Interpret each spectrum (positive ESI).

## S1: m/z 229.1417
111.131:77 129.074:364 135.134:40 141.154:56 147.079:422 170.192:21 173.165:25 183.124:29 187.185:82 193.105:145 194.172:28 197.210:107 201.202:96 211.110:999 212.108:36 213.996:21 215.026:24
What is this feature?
Ion formula probably C12H21O4+. This scan alone may not settle the call. Much of the strong signal is not assigned to this ion. Elutes at 10.9 min.

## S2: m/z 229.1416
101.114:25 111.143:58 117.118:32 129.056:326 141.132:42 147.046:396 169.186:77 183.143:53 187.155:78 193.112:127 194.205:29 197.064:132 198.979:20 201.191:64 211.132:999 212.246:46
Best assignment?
Ion formula probably C12H21O4+. This scan alone may not settle the call. (p = 0.70). Elutes at 10.9 min.
Peaks:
- 211.132 = C12H19O3+ (H2O lost)
- 129.056 = C6H9O3+

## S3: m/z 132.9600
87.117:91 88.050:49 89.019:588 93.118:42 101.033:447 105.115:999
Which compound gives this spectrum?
Reads as inorganic or metal-containing ion. This scan alone may not settle the call. (p = 0.78). Elutes at 10.9 min.

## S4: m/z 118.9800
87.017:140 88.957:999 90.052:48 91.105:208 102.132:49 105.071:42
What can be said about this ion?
Reads as inorganic or metal-containing ion. This scan alone may not settle the call. (p = 0.78). Elutes at 10.9 min.

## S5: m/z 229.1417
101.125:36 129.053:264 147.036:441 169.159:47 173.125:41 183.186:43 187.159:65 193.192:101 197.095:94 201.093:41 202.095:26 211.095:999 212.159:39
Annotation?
Ion formula probably C12H21O4+. This scan alone may not settle the call. Much of the strong signal is not assigned to this ion. Elutes at 10.9 min.

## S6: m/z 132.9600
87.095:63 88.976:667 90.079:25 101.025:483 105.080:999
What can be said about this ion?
Reads as inorganic or metal-containing ion. This scan alone may not settle the call. (p = 0.78). Elutes at 11.0 min.

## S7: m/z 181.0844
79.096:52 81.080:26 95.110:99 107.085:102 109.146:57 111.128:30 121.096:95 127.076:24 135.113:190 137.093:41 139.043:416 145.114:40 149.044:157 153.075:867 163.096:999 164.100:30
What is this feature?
Ion formula probably C10H13O3+. This scan alone may not settle the call. Much of the strong signal is not assigned to this ion. Elutes at 11.1 min.

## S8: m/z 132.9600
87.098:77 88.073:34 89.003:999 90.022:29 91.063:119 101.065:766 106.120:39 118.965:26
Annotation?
Reads as inorganic or metal-containing ion. This scan alone may not settle the call. (p = 0.78). Elutes at 11.1 min.

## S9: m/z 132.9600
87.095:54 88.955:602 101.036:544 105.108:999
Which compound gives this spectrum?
Reads as inorganic or metal-containing ion. This scan alone may not settle the call. (p = 0.78). Elutes at 10.9 min.

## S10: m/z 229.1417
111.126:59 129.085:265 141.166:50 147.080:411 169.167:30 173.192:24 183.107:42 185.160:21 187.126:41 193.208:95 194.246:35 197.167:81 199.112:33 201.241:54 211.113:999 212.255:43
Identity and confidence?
Ion formula probably C12H21O4+. This scan alone may not settle the call. Much of the strong signal is not assigned to this ion. Elutes at 10.8 min.

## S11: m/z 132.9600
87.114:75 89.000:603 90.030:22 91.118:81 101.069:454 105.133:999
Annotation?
Reads as inorganic or metal-containing ion. This scan alone may not settle the call. (p = 0.78). Elutes at 11.0 min.

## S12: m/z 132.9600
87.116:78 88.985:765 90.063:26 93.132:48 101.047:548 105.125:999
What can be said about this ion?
Reads as inorganic or metal-containing ion. This scan alone may not settle the call. (p = 0.78). Elutes at 11.1 min.

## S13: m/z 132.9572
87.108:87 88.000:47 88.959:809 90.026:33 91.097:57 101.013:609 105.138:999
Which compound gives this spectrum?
Reads as inorganic or metal-containing ion. This scan alone may not settle the call. (p = 0.54). Elutes at 10.8 min.

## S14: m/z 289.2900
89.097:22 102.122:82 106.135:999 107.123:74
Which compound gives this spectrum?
Ion formula probably C17H38NO2+. The selected precursor is its M+1 isotope peak. Elutes at 11.0 min.

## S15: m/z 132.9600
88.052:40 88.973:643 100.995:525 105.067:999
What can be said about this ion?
Reads as inorganic or metal-containing ion. This scan alone may not settle the call. (p = 0.78). Elutes at 11.0 min.

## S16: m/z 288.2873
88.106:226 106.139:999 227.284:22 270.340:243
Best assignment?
Ion formula probably C17H38NO2+. This scan alone may not settle the call. Much of the strong signal is not assigned to this ion. Elutes at 10.9 min.

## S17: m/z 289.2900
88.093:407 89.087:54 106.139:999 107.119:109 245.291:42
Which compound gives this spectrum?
Ion formula probably C17H38NO2+. The selected precursor is its M+1 isotope peak. Elutes at 11.0 min.

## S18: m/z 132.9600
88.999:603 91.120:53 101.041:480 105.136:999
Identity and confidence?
Reads as inorganic or metal-containing ion. This scan alone may not settle the call. (p = 0.78). Elutes at 11.0 min.

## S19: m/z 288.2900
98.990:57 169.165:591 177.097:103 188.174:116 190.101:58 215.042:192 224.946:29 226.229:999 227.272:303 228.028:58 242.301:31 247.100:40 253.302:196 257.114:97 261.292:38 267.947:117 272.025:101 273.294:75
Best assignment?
Ion formula probably C17H38NO2+. Much of the strong signal is not assigned to this ion. Elutes at 11.0 min.

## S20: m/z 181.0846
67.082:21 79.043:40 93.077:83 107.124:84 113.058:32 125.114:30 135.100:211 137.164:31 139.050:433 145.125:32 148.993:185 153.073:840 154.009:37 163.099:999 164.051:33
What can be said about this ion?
Ion formula probably C10H13O3+. This scan alone may not settle the call. Much of the strong signal is not assigned to this ion. Elutes at 11.1 min.

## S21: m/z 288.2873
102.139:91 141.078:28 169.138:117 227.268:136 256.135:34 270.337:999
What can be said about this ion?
Ion formula probably C17H38NO2+. This scan alone may not settle the call. Much of the strong signal is not assigned to this ion. Elutes at 10.9 min.

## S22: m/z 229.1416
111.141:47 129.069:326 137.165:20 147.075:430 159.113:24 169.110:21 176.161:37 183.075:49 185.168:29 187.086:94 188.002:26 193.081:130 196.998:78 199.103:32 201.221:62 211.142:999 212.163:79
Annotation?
Ion formula probably C12H21O4+. This scan alone may not settle the call. Much of the strong signal is not assigned to this ion. Elutes at 11.0 min.

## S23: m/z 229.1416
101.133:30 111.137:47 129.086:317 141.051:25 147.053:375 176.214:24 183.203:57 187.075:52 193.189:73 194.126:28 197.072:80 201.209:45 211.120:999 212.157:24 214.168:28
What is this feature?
Ion formula probably C12H21O4+. This scan alone may not settle the call. Much of the strong signal is not assigned to this ion. Elutes at 10.9 min.

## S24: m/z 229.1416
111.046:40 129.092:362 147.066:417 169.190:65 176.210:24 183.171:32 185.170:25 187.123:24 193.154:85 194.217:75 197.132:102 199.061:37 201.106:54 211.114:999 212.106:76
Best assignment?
Ion formula probably C12H21O4+. This scan alone may not settle the call. Much of the strong signal is not assigned to this ion. Elutes at 10.9 min.

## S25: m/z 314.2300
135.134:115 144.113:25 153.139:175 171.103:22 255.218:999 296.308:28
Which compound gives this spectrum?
Ion formula probably C17H32NO4+. This scan alone may not settle the call. (p = 0.72). Elutes at 10.8 min.

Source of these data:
Source: Homo sapiens
Acquired on: LTQ Orbitrap Velos (Thermo Scientific)
Preparation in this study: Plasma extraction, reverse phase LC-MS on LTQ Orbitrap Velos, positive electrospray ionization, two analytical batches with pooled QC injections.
Material: maternal plasma
Study: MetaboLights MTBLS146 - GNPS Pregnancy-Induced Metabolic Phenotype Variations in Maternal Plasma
